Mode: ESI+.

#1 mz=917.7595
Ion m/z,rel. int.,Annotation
441.371,1.000,C30H49O2+
423.362,0.464,C30H47O+
917.765,0.274,C60H101O6+ (precursor)
442.373,0.269,
221.191,0.175,
383.334,0.145,
215.178,0.124,
424.365,0.109,
233.191,0.108,C16H25O+
189.164,0.091,C14H21+
149.129,0.087,
229.195,0.086,C17H25+
203.178,0.081,C15H23+
193.158,0.080,
161.138,0.077,
425.370,0.067,
207.175,0.064,C14H23O+
915.541,0.063,
Annotation?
Best ion formula, uncertain: C60H101O6+. This scan alone may not settle the call. tR 395 s.

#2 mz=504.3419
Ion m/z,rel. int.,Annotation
445.268,1.000,C21H43NaO6P+ loss of C3H9N
504.343,0.889,C24H52NNaO6P+ (precursor)
433.192,0.211,
502.357,0.203,
203.187,0.190,
446.277,0.162,
104.106,0.122,C5H14NO+
415.178,0.119,
146.979,0.113,
459.246,0.092,
501.333,0.090,
501.355,0.090,
363.284,0.081,
201.172,0.077,
446.223,0.077,
456.209,0.075,
372.255,0.073,
122.069,0.070,
Best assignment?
Tentatively the lipid LPC O-16:0 (C24H52NO6P, [M+Na]+). tR 360 s.

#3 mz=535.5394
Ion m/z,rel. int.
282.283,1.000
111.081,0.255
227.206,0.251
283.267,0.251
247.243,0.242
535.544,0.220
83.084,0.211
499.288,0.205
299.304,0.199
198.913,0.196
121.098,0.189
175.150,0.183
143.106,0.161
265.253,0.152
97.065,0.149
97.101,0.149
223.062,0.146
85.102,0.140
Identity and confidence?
By mass alone: 111.081 C7H11O+, 97.101 C7H13+, 85.102 C6H13+. No confident formula. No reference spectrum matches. tR 542 s.

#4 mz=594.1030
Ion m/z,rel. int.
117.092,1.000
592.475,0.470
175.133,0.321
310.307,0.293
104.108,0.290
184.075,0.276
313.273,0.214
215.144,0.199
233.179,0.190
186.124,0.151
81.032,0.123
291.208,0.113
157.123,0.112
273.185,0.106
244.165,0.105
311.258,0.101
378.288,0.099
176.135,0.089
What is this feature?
By mass alone: 157.123 C9H17O2+, 117.092 C6H13O2+. No confident formula. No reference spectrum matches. tR 547 s.

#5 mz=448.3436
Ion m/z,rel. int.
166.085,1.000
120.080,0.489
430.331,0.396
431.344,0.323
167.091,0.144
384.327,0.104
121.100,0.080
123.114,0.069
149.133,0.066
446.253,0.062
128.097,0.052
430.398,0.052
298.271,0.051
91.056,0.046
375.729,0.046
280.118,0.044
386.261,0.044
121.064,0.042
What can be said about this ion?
Losses from the precursor: CH2O2 + H2O to 384.327. By mass alone: 149.133 C11H17+, 121.100 C9H13+, 120.080 C8H10N+. No confident formula. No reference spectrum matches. tR 391 s.

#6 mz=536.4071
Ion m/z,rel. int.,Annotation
536.407,1.000,C28H59NO6P+ (precursor)
104.107,0.329,C5H14NO+
184.073,0.161,C5H15NO4P+
227.200,0.105,C14H27O2+
125.000,0.066,C2H6O4P+
105.109,0.052,
534.390,0.050,
533.839,0.046,
533.333,0.035,
255.235,0.026,
185.076,0.017,
534.335,0.017,
87.100,0.016,
133.089,0.016,
86.096,0.015,C5H12N+
Which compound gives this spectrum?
Tentatively the lipid LPC O-20:1 (C28H58NO6P, [M+H]+). tR 404 s.

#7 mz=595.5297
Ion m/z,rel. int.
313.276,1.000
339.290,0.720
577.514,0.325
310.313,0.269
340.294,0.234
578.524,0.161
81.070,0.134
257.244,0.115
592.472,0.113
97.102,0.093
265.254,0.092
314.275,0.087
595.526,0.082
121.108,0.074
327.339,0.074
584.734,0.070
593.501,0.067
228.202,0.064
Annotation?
Composition C37H71O5+; not identified further. This scan alone may not settle the call. tR 569 s.

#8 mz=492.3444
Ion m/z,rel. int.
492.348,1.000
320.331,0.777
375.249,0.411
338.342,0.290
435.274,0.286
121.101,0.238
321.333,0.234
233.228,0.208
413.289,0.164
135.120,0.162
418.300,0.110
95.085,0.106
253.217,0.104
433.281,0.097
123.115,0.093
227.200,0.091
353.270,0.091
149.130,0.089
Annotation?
By mass alone: 121.101 C9H13+, 95.085 C7H11+. No confident formula. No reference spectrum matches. tR 398 s.

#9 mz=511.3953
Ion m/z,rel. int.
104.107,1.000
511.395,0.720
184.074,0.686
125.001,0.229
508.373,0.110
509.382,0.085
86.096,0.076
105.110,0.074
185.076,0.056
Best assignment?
Composition C26H57NO6P+; not identified further. The selected precursor is its M+1 isotope peak. tR 396 s.

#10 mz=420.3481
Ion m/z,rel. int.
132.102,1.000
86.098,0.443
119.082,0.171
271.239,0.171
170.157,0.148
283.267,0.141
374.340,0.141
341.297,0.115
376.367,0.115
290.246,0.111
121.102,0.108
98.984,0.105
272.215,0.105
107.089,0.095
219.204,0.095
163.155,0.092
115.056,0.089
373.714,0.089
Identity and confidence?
Ion C26H46NO3+, likely [M+H]+ of C26H45NO3; structure open. tR 446 s.

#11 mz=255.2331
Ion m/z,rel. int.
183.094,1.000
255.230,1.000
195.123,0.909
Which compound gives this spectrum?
Best ion formula, uncertain: C16H31O2+. Possibly formed in the source. tR 560 s.

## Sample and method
Sample origin: Homo sapiens
Instrument: maXis impact HD
Preparation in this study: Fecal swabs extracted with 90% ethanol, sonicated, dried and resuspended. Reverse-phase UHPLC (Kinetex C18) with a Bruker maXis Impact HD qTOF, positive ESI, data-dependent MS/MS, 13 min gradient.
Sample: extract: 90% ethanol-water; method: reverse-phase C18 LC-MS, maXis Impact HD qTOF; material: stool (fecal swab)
Study: American Gut Phase 1 - Metabolomics
Keywords: human, stool, fecal, metabolome
Accession: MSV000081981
